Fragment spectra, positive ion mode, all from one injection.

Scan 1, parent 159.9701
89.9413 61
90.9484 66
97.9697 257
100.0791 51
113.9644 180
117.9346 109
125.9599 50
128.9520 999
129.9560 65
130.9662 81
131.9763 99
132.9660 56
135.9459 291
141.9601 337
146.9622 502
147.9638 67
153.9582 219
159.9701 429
Reads as inorganic or metal-containing ion. RT = 14.1 min

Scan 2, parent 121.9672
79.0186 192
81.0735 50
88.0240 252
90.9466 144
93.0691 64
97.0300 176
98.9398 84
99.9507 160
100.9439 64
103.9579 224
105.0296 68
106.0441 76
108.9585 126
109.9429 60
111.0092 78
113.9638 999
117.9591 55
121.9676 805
Reads as inorganic or metal-containing ion. RT = 14.1 min

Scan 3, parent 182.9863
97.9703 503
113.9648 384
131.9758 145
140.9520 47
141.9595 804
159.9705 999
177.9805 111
Reads as inorganic or metal-containing ion. RT = 14.1 min

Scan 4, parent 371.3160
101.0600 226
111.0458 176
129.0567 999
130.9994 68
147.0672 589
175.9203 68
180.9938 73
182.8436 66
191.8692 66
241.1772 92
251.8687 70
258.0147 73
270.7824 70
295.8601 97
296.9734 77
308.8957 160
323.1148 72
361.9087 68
The ion is C22H43O4+. Some main peaks are unassigned, so the spectrum may be mixed. RT = 14.1 min

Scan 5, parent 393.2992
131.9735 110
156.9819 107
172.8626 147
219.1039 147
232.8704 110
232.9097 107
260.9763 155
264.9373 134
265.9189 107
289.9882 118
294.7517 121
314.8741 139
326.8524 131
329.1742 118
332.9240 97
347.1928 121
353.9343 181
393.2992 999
The ion is C22H42NaO4+. This ion alone may not settle the call. Some main peaks are unassigned, so the spectrum may be mixed. RT = 14.1 min

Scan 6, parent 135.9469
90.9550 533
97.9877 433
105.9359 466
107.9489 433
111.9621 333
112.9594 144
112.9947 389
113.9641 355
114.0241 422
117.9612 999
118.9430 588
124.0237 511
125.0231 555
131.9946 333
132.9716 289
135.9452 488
Reads as inorganic or metal-containing ion. RT = 14.1 min

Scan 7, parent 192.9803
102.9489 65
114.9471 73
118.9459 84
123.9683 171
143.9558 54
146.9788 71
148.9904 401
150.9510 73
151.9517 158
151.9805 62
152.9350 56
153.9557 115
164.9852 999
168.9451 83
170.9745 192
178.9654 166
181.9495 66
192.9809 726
Reads as inorganic or metal-containing ion. RT = 14.1 min

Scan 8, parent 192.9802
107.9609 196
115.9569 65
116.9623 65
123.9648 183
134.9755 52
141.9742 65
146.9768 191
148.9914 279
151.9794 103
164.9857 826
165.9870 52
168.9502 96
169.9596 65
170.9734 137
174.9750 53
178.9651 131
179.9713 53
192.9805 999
Reads as inorganic or metal-containing ion. RT = 14.1 min

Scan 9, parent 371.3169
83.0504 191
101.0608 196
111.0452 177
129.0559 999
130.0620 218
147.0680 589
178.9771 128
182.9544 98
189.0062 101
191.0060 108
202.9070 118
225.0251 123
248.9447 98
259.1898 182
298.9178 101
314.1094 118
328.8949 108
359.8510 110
Best ion formula, uncertain: C22H43O4+. RT = 14.1 min

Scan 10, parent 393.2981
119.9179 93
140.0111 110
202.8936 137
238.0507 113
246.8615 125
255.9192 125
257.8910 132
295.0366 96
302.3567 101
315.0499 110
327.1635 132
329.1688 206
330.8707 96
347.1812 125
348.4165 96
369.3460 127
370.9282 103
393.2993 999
Best ion formula, uncertain: C22H42NaO4+. This ion alone may not settle the call. Some main peaks are unassigned, so the spectrum may be mixed. RT = 14.1 min

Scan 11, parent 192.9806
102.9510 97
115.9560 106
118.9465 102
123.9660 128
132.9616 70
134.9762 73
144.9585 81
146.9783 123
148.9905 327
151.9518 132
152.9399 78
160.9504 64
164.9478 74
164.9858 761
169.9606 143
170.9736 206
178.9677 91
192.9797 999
Reads as inorganic or metal-containing ion. RT = 14.2 min

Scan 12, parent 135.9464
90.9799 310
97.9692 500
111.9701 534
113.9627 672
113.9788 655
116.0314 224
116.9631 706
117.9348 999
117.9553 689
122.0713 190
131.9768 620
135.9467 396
Reads as inorganic or metal-containing ion. RT = 14.2 min

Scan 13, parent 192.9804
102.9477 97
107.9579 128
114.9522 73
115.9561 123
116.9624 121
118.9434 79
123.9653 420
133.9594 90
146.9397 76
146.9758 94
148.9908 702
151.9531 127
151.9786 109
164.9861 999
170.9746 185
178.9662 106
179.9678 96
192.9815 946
Reads as inorganic or metal-containing ion. RT = 14.2 min

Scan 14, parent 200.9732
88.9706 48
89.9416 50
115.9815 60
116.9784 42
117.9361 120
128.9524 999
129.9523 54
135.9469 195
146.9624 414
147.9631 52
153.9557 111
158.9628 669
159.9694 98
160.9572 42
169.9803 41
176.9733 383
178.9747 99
Reads as inorganic or metal-containing ion. RT = 14.2 min

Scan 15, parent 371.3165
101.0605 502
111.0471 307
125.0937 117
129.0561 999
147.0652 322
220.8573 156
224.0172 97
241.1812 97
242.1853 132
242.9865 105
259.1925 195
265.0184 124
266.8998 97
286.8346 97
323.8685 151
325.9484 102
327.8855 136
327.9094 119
The ion is C22H43O4+. RT = 14.2 min

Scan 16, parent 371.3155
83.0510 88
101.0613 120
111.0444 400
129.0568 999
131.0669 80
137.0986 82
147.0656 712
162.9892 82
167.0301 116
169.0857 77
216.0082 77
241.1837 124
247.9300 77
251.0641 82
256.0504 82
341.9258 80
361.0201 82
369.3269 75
The ion is C22H43O4+. Some main peaks are unassigned, so the spectrum may be mixed. RT = 14.2 min

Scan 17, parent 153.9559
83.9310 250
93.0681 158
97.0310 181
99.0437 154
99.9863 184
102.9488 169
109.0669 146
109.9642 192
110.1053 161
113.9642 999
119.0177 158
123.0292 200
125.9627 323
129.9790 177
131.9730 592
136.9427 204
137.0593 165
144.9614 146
Mass differences fit CO to 125.9627. Formula: undetermined. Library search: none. RT = 14.2 min

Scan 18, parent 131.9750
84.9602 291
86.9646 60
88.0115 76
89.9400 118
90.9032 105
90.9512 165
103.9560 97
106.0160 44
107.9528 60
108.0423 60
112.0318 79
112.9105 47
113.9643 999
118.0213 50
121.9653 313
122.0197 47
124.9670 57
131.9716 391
Reads as inorganic or metal-containing ion. This scan alone may not settle the call. RT = 14.2 min

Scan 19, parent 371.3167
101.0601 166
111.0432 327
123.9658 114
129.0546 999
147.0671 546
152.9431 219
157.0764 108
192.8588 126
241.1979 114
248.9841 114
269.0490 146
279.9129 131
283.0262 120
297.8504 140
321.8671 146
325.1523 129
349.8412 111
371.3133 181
The ion is C22H43O4+. This scan alone may not settle the call. Some main peaks are unassigned, so the spectrum may be mixed. RT = 14.2 min

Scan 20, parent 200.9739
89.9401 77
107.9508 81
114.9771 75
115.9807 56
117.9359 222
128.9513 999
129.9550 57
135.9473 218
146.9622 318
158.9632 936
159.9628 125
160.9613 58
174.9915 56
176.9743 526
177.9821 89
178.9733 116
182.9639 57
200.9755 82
Reads as inorganic or metal-containing ion. RT = 14.3 min

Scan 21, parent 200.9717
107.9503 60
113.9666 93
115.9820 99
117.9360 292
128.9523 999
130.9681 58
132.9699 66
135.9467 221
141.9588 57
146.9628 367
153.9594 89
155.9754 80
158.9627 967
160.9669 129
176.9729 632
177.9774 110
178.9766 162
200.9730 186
Reads as inorganic or metal-containing ion. RT = 14.3 min

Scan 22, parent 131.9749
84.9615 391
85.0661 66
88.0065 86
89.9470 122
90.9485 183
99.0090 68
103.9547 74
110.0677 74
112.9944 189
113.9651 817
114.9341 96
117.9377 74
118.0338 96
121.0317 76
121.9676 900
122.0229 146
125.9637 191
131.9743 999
Reads as inorganic or metal-containing ion. This scan alone may not settle the call. RT = 14.3 min

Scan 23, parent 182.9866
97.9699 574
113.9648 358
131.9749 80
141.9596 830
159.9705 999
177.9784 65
Reads as inorganic or metal-containing ion. RT = 14.3 min

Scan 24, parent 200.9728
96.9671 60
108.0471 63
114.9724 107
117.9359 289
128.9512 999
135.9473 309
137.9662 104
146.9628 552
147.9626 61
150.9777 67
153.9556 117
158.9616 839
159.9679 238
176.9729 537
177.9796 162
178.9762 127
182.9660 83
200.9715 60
Reads as inorganic or metal-containing ion. RT = 14.3 min

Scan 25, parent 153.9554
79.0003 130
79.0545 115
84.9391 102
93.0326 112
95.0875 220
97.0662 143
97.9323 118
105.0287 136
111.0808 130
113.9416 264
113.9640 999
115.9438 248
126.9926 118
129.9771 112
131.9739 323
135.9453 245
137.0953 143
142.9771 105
Reads as inorganic or metal-containing ion. RT = 14.3 min

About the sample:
MS platform: maXis 4G
Sample: run type: blank
Study: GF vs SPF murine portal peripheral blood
